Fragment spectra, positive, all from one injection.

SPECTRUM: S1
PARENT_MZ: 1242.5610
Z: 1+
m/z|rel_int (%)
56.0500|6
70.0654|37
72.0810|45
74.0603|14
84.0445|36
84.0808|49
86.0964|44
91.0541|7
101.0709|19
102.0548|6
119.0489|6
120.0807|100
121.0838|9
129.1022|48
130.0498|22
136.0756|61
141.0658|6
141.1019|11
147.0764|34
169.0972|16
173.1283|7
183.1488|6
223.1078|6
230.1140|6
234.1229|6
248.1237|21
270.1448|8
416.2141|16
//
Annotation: Low-mass fragments fit 173.1283 C8H17N2O2+, 169.0972 C8H13N2O2+, 147.0764 C5H11N2O3+, 141.0658 C6H9N2O2+, 136.0756 C8H10NO+, 130.0498 C5H8NO3+, 129.1022 C6H13N2O+, 120.0807 C8H10N+, 102.0548 C4H8NO2+, 101.0709 C4H9N2O+, 91.0541 C7H7+, 86.0964 C5H12N+, 84.0808 C5H10N+, 84.0445 C4H6NO+, 74.0603 C3H8NO+, 72.0810 C4H10N+, 70.0654 C4H8N+, 56.0500 C3H6N+. Observed at 6.3 min.

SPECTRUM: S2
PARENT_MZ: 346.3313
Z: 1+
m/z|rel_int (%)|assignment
56.0500|3|C3H6N+
57.0705|2|C4H9+
58.0655|3|C3H8N+
71.0857|2|C5H11+
74.0602|7|C3H8NO+
88.0758|14|C4H10NO+
118.0866|2|C5H12NO2+
122.0811|7|C4H12NO3+
213.8124|2|
298.3091|36|C19H40NO+ loss of CH4O2
299.3122|2|
328.3217|3|C20H42NO2+ loss of H2O
346.3316|100|C20H44NO3+ (precursor)
//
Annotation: Tentatively N,N-bis(2-hydroxyethyl)hexadecan-1-amine oxide, CCCCCCCCCCCCCCCC[N+]([O-])(CCO)CCO or a related isomer (C20H43NO3, [M+H]+). Likely class: Organonitrogen compounds. Observed at 6.5 min.
Candidates for C20H43NO3 [M+H]+, with the chance of each: N,N-bis(2-hydroxyethyl)hexadecan-1-amine oxide, CCCCCCCCCCCCCCCC[N+]([O-])(CCO)CCO: 0.49 | something else: 0.51

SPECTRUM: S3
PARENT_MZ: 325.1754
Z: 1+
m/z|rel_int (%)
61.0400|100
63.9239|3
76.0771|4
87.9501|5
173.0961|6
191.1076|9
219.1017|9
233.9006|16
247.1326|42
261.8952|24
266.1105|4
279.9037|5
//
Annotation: Tentative formulas, best first: C16H25N2O5+ (score 0.34, explains 50%). Observed at 6.4 min.

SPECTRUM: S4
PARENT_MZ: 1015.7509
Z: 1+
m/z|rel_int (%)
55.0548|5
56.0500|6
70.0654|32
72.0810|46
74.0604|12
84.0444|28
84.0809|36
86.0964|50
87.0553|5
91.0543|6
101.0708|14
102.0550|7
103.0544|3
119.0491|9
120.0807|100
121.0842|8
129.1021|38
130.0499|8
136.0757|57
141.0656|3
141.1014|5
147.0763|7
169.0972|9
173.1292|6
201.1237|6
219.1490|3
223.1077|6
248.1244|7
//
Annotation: Low-mass fragments fit 169.0972 C8H13N2O2+, 147.0763 C5H11N2O3+, 136.0757 C8H10NO+, 130.0499 C5H8NO3+, 129.1021 C6H13N2O+, 120.0807 C8H10N+, 102.0550 C4H8NO2+, 101.0708 C4H9N2O+, 91.0543 C7H7+, 87.0553 C3H7N2O+, 86.0964 C5H12N+, 84.0809 C5H10N+, 84.0444 C4H6NO+, 74.0604 C3H8NO+, 72.0810 C4H10N+, 70.0654 C4H8N+, 56.0500 C3H6N+, 55.0548 C4H7+. Observed at 6.3 min.

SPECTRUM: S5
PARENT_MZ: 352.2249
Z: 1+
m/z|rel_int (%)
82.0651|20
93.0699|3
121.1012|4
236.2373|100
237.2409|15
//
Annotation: Composition C16H35NO5P+; not identified further. Much of the strong signal is not assigned to this ion. Observed at 6.2 min.

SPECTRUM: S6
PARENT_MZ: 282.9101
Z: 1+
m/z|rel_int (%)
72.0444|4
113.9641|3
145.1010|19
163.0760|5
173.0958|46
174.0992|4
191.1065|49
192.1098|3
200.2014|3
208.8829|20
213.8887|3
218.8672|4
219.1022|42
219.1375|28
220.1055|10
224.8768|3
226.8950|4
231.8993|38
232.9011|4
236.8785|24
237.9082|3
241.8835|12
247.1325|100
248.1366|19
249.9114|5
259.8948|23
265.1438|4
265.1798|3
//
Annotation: Reads as inorganic or metal-containing ion. A better scan would help confirm this. Observed at 6.4 min.

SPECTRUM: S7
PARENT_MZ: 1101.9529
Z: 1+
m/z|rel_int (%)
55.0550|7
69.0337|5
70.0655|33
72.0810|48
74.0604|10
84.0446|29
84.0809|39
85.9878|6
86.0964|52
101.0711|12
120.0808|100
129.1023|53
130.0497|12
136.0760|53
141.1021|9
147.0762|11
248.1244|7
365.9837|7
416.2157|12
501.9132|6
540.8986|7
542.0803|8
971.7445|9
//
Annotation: Low-mass fragments fit 147.0762 C5H11N2O3+, 141.1021 C7H13N2O+, 136.0760 C8H10NO+, 130.0497 C5H8NO3+, 129.1023 C6H13N2O+, 120.0808 C8H10N+, 101.0711 C4H9N2O+, 86.0964 C5H12N+, 84.0809 C5H10N+, 84.0446 C4H6NO+, 74.0604 C3H8NO+, 72.0810 C4H10N+, 70.0655 C4H8N+, 69.0337 C4H5O+. Observed at 6.6 min.

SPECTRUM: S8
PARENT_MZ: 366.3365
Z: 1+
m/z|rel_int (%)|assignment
55.0547|8|C4H7+
60.0812|2|
67.0546|25|C5H7+
69.0702|15|C5H9+
79.0543|2|
81.0700|40|C6H9+
83.0856|7|C6H11+
90.9766|4|
93.0698|6|C7H9+
95.0855|38|C7H11+
97.1011|3|
107.0856|6|C8H11+
109.1013|14|C8H13+
119.0856|2|
123.1167|7|C9H15+
135.1165|2|
307.2625|100|C20H35O2+ loss of C3H9N
308.2654|12|
315.8856|5|
343.8815|7|
366.3366|83|C23H44NO2+ (precursor)
//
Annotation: Tentatively the lipid FA 18:2 ester of choline (C23H44NO2, [M]+). Observed at 6.8 min.

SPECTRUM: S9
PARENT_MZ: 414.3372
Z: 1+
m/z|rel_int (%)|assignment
60.0815|6|C3H10N+
67.0546|38|C5H7+
69.0703|7|C5H9+
79.0543|47|C6H7+
81.0701|24|C6H9+
85.0286|20|C4H5O2+
91.0543|31|C7H7+
93.0700|38|C7H9+
94.1048|5|
95.0854|26|C7H11+
105.0698|20|C8H9+
107.0854|5|C8H11+
117.0700|9|C9H9+
119.0858|10|C9H11+
121.1010|6|C9H13+
131.0855|11|C10H11+
133.1010|8|C10H13+
149.8336|5|
159.1171|6|C12H15+
161.8640|4|
355.2617|40|C24H35O2+ loss of C3H9N
414.3362|100|C27H44NO2+ (precursor)
//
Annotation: Tentatively the lipid FA 22:6 ester of choline (C27H44NO2, [M]+). Observed at 6.7 min.

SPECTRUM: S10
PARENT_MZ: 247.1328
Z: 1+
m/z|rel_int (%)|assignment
56.0247|5|
63.9171|5|
84.9599|6|
88.0757|6|
102.9700|6|
124.0870|100|
128.9510|8|
145.1013|33|C11H13+ loss of C4H6O3
146.9617|6|
163.0755|28|C10H11O2+ loss of C5H8O
173.0961|70|C12H13O+ loss of C3H6O2
176.9717|29|
177.9671|9|
191.1068|36|C12H15O2+ loss of C3H4O
194.9830|9|
219.1013|89|C13H15O3+ loss of C2H4
224.9595|8|
237.9088|29|
247.1329|36|C15H19O3+ (precursor)
//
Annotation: Composition C15H19O3+; not identified further. Observed at 6.4 min.

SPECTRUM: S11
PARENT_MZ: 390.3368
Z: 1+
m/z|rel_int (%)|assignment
57.0704|7|C4H9+
67.0546|19|C5H7+
69.0702|9|C5H9+
71.0859|7|C5H11+
79.0544|14|C6H7+
81.0701|16|C6H9+
91.0542|24|C7H7+
93.0697|12|C7H9+
95.0856|14|C7H11+
97.0648|7|C6H9O+
99.0441|32|C5H7O2+
105.0700|15|C8H9+
107.0854|9|C8H11+
109.1010|6|C8H13+
117.0702|10|C9H9+
119.0856|24|C9H11+
121.1010|7|C9H13+
129.0698|7|C10H9+
131.0853|14|C10H11+
133.1015|11|C10H13+
143.0854|6|C11H11+
147.1165|6|C11H15+
149.0234|41|
157.1011|9|C12H13+
171.1169|7|C13H15+
203.1793|8|C15H23+ loss of C10H21NO2
331.2631|17|C22H35O2+ loss of C3H9N
390.3367|100|C25H44NO2+ (precursor)
//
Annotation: Ion formula probably C25H44NO2+. Observed at 6.7 min.

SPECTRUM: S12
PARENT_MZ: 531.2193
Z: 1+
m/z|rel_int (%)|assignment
76.0973|4|
115.8953|4|
125.0171|4|
134.1010|4|
309.1814|35|C19H26NaO2+
355.1878|87|C20H28NaO4+ loss of C6H8O6
519.2695|5|
531.2200|100|C26H36NaO10+ (precursor)
//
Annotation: Ion formula probably C26H36NaO10+. Observed at 6.8 min.

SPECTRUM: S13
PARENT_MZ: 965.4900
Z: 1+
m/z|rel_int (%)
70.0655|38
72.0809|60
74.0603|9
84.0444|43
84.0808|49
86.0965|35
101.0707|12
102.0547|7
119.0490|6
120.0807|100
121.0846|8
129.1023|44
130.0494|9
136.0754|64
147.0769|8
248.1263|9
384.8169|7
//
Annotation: Low-mass fragments fit 136.0754 C8H10NO+, 130.0494 C5H8NO3+, 129.1023 C6H13N2O+, 120.0807 C8H10N+, 102.0547 C4H8NO2+, 101.0707 C4H9N2O+, 86.0965 C5H12N+, 84.0808 C5H10N+, 84.0444 C4H6NO+, 74.0603 C3H8NO+, 72.0809 C4H10N+, 70.0655 C4H8N+. Observed at 6.5 min.

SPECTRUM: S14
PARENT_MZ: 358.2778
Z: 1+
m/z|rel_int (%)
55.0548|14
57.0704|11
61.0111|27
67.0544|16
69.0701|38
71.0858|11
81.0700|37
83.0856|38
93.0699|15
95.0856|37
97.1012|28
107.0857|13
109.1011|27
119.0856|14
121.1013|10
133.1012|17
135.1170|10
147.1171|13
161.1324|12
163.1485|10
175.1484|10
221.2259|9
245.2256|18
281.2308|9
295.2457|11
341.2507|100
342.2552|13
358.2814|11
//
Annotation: Tentative formulas, best first: C20H40NO2S+ (score 0.79, explains 96%). Top candidate: [M+H]+ of C20H39NO2S. If C20H40NO2S+: assigned ions: 341.2507 C20H37O2S+, 295.2457 C19H35S+, 281.2308 C18H33S+, 245.2256 C18H29+, 221.2259 C16H29+, 175.1484 C13H19+, 163.1485 C12H19+, 161.1324 C12H17+, 147.1171 C11H15+, 135.1170 C10H15+, 133.1012 C10H13+, 121.1013 C9H13+, 119.0856 C9H11+, 109.1011 C8H13+, 107.0857 C8H11+, 97.1012 C7H13+, 95.0856 C7H11+, 93.0699 C7H9+, 83.0856 C6H11+, 81.0700 C6H9+, 71.0858 C5H11+, 69.0701 C5H9+, 67.0544 C5H7+, 61.0111 C2H5S+, 57.0704 C4H9+, 55.0548 C4H7+. Precursor loses NH3 to 341.2507. Observed at 6.4 min.

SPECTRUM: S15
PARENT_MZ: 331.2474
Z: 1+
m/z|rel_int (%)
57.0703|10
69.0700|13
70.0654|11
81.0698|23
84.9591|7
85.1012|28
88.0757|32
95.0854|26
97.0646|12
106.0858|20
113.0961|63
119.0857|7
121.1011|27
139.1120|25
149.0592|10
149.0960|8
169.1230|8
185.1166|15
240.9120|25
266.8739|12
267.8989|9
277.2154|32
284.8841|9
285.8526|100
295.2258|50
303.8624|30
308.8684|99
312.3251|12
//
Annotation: Precursor loses 2 H2O to 295.2258, 3 H2O to 277.2154. Low-mass fragments fit 139.1120 C9H15O+, 121.1011 C9H13+, 119.0857 C9H11+, 113.0961 C7H13O+, 106.0858 C4H12NO2+, 97.0646 C6H9O+, 95.0854 C7H11+, 88.0757 C4H10NO+, 85.1012 C6H13+, 81.0698 C6H9+, 70.0654 C4H8N+, 69.0700 C5H9+, 57.0703 C4H9+. Observed at 6.5 min.

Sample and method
Species: Homo sapiens
MS platform: Q Exactive
Preparation in this study: 80% ethanol extraction of NIST SRM 1950; UHPLC on Phenomenex Kinetex (1.3, 1.7, 2.6 um) and Luna (1.6 um Polar, PS) C18 columns; Thermo Q Exactive, positive mode, DDA MS2.
Sample: dose: dilution factor 1; material: serum (NIST SRM 1950); method: Luna 1.6 um C18 PS; extract: 80% ethanol
Data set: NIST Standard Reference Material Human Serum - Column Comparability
